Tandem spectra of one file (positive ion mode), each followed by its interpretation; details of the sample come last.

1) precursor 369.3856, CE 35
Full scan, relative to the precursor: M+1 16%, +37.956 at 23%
ABUNDANT (over 30%)	369.3849 [precursor] 324.3263 [C21H42NO+]
LOW ABUNDANCE (up to 10%)	324.3040 302.6729 207.2646 86.0965 85.1010 71.0855
ID: [M+H]+ of C23H48N2O; probably Stearamidopropyl dimethylamine, CCCCCCCCCCCCCCCCCC(=O)NCCCN(C)C or a near isomer. Likely class: Fatty Acyls. RT = 2.9 min.
Candidates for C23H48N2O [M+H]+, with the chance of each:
- 81% Stearamidopropyl dimethylamine, CCCCCCCCCCCCCCCCCC(=O)NCCCN(C)C
- 19% not listed

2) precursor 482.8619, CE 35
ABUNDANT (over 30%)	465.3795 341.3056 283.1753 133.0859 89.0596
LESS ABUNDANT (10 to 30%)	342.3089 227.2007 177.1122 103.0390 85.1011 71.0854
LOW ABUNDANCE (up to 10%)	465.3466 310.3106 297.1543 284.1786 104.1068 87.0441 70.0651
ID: Low-mass fragments fit 104.1068 C5H14NO+, 103.0390 C4H7O3+, 89.0596 C4H9O2+, 87.0441 C4H7O2+, 85.1011 C6H13+, 71.0854 C5H11+, 70.0651 C4H8N+. Possible markers: 89.0596 (polyethylene glycol unit). The spectrum may be mixed. RT = 2.8 min

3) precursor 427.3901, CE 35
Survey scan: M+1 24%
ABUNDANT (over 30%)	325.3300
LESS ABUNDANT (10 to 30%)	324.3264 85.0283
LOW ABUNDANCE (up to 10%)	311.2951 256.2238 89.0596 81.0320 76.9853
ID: Ion formula probably C25H51N2O3+. This scan alone may not settle the call. Much of the strong signal is not assigned to this ion. RT = 2.8 min

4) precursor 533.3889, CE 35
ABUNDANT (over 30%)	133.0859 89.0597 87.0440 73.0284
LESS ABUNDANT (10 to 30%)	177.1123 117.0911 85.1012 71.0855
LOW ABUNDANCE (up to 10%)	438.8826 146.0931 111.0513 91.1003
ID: Low-mass fragments fit 117.0911 C6H13O2+, 89.0597 C4H9O2+, 87.0440 C4H7O2+, 85.1012 C6H13+, 73.0284 C3H5O2+, 71.0855 C5H11+. Possible markers: 89.0597 (polyethylene glycol unit). The spectrum may be mixed. RT = 2.9 min

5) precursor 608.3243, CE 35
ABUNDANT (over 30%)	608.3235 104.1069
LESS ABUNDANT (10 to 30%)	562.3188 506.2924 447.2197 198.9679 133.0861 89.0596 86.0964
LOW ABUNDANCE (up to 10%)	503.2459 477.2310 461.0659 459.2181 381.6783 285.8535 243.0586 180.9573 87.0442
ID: Low-mass fragments fit 104.1069 C5H14NO+, 89.0596 C4H9O2+, 87.0442 C4H7O2+, 86.0964 C5H12N+. Possible markers: 104.1069 (choline), 89.0596 (polyethylene glycol unit). The spectrum may be mixed. RT = 2.8 min

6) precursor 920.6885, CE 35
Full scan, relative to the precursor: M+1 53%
ABUNDANT (over 30%)	904.6658 177.1123 [C8H17O4+] 133.0859
LESS ABUNDANT (10 to 30%)	799.9932 546.4003 497.4584 [C34H59NO+•] 314.3141 313.3110 [C20H41O2+] 234.7872 221.1379 [C10H21O5+] 131.0701 [C6H11O3+]
LOW ABUNDANCE (up to 10%)	134.0894 125.9341 117.0910 [C6H13O2+] 111.9296 104.9154
ID: Tentatively CCCCCCCCCCCCCCCCOCCOCCOCCOCCOCCOCCOCCOCCOCCOCCOCCOCCOCCOCCOCCO or a related isomer (C46H94O16, [M+NH4]+). RT = 2.9 min.
Candidates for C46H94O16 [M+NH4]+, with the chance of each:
- 53% CCCCCCCCCCCCCCCCOCCOCCOCCOCCOCCOCCOCCOCCOCCOCCOCCOCCOCCOCCOCCO
- 47% not listed

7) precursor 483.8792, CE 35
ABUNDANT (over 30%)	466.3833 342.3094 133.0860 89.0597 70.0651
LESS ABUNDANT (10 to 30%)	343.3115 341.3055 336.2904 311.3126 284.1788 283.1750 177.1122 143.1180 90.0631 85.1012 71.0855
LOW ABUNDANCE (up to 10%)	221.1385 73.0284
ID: Low-mass fragments fit 143.1180 C7H15N2O+, 89.0597 C4H9O2+, 85.1012 C6H13+, 73.0284 C3H5O2+, 71.0855 C5H11+, 70.0651 C4H8N+. Possible markers: 89.0597 (polyethylene glycol unit), 70.0651 (proline immonium). The spectrum may be mixed. RT = 2.8 min

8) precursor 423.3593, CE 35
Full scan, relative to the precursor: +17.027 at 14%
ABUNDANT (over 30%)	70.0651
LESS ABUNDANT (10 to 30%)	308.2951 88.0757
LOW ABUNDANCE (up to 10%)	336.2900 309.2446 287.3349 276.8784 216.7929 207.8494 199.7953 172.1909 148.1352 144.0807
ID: Low-mass fragments fit 144.0807 C10H10N+, 88.0757 C4H10NO+, 70.0651 C4H8N+. Possible markers: 70.0651 (proline immonium). RT = 2.9 min

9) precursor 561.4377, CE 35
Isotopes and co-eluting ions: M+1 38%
ABUNDANT (over 30%)	362.3062 [C23H40NO2+] 129.1022 [C6H13N2O+]
LESS ABUNDANT (10 to 30%)	543.4287 [C32H55N4O3+] 490.3651 [C28H48N3O4+] 462.3701 433.3429 [C26H45N2O3+] 334.3110 [C22H40NO+]
LOW ABUNDANCE (up to 10%)	561.4407 [precursor] 548.4149 405.3220 328.8644 250.7309 210.1237 [C10H16N3O2+] 144.1089 139.1550
ID: Ion formula probably C32H57N4O4+. RT = 2.9 min

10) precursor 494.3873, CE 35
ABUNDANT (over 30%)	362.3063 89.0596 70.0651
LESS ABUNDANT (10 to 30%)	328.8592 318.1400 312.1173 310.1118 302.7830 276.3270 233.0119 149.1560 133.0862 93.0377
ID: Low-mass fragments fit 89.0596 C4H9O2+, 70.0651 C4H8N+. Possible markers: 89.0596 (polyethylene glycol unit), 70.0651 (proline immonium). RT = 2.9 min

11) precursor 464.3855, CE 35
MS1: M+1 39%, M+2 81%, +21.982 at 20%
ABUNDANT (over 30%)	70.0651 [C4H8N+]
LESS ABUNDANT (10 to 30%)	362.3061 [C23H40NO2+] 334.3107 [C22H40NO+] 143.1179 [C7H15N2O+] 129.1023 [C6H13N2O+]
LOW ABUNDANCE (up to 10%)	405.6974 345.1775 336.2899 [C21H38NO2+] 308.2950 [C20H38NO+] 234.8233 193.1837 177.1137 176.8130 149.0235 [C8H5O3+] 117.8461 89.0597 85.1011 [C6H13+] 72.0807 [C4H10N+]
ID: Ion formula probably C27H50N3O3+. RT = 2.9 min

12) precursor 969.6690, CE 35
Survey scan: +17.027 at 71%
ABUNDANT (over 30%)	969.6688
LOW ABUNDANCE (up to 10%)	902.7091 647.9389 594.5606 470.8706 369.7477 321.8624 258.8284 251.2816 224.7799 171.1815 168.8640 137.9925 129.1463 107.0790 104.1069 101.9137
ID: Ion formula C48H98NaO17+; adduct and structure open. Another ion of the same compound would help confirm this. RT = 2.8 min

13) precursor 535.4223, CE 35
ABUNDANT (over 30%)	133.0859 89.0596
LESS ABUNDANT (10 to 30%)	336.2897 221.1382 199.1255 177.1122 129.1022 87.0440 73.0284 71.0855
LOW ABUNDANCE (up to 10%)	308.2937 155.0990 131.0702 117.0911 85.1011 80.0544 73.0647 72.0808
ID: Low-mass fragments fit 131.0702 C6H11O3+, 129.1022 C6H13N2O+, 117.0911 C6H13O2+, 89.0596 C4H9O2+, 87.0440 C4H7O2+, 85.1011 C6H13+, 73.0647 C4H9O+, 73.0284 C3H5O2+, 72.0808 C4H10N+, 71.0855 C5H11+. Possible markers: 89.0596 (polyethylene glycol unit). The spectrum may be mixed. RT = 2.8 min

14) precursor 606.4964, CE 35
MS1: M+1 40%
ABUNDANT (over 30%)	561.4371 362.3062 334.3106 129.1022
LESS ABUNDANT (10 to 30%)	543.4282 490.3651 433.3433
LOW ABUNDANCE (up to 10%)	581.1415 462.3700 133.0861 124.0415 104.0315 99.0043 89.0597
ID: Mass differences fit C2H7N to 561.4371. Low-mass fragments fit 129.1022 C6H13N2O+. RT = 2.9 min

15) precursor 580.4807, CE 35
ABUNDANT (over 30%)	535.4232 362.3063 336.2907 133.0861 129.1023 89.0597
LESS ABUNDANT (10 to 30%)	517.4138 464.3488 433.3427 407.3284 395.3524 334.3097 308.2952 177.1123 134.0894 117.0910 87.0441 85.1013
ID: Mass differences fit C2H7N to 535.4232. Low-mass fragments fit 129.1023 C6H13N2O+, 117.0910 C6H13O2+, 89.0597 C4H9O2+, 87.0441 C4H7O2+, 85.1013 C6H13+. Possible markers: 89.0597 (polyethylene glycol unit). The spectrum may be mixed. RT = 2.8 min

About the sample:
Sample origin: Homo sapiens
Mass spectrometer: Obitrap ID-X Tribrid
Decomposition stage: Fresh
Clinical group: deceased body donor
Method: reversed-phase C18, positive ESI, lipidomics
Material: tibial bone
Time: 2-10 days (fresh, pre-placement)
Study: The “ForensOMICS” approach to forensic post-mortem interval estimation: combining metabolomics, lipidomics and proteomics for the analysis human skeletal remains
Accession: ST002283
